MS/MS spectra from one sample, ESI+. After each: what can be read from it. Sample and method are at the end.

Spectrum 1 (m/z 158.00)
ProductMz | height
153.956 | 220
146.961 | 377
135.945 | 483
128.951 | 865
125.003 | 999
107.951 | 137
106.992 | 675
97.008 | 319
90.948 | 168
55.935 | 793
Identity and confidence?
Reads as inorganic or metal-containing ion. tR 2.5 min.

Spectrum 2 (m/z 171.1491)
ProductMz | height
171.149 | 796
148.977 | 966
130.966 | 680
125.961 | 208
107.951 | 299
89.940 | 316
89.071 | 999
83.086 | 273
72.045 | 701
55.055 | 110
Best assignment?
Low-mass fragments fit 89.071 C3H9N2O+, 83.086 C6H11+, 72.045 C3H6NO+, 55.055 C4H7+. tR 2.5 min.

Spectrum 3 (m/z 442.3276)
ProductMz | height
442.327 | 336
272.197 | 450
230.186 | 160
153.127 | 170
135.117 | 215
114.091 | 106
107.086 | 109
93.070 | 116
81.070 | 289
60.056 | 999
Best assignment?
Low-mass fragments fit 153.127 C10H17O+, 114.091 C6H12NO+, 107.086 C8H11+, 93.070 C7H9+, 81.070 C6H9+. tR 2.6 min.

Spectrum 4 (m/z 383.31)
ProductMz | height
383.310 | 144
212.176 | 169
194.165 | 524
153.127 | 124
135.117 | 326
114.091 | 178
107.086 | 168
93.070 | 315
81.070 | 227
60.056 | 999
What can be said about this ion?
Low-mass fragments fit 114.091 C6H12NO+, 107.086 C8H11+, 93.070 C7H9+, 81.070 C6H9+. tR 2.6 min.

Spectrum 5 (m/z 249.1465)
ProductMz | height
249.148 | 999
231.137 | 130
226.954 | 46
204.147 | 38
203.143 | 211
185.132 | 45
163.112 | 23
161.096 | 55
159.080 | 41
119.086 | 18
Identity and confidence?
No annotation. tR 2.6 min.

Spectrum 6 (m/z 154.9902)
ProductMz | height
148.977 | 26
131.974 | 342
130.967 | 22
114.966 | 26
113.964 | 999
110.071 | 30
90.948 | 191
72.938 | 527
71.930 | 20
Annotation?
Reads as inorganic or metal-containing ion. tR 2.6 min.

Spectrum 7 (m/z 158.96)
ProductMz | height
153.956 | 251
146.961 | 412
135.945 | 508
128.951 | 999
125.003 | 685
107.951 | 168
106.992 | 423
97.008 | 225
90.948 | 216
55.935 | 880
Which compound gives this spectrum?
Reads as inorganic or metal-containing ion. tR 2.6 min.

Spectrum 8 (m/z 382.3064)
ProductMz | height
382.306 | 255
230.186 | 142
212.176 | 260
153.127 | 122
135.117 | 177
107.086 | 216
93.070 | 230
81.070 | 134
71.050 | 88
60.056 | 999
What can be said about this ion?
Low-mass fragments fit 107.086 C8H11+, 93.070 C7H9+, 81.070 C6H9+, 71.050 C4H7O+. tR 2.6 min.

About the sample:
Organism: Euphorbiaceae
Instrument: Q-Exactive Plus
Preparation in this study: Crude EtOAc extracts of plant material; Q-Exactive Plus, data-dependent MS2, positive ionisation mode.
Setting: New Caledonia
Material: plant crude extract
Extract: ethyl acetate
Method: Q-Exactive Plus, ddMS2, positive mode
Study: New Caledonian Euphorbiaceae part1
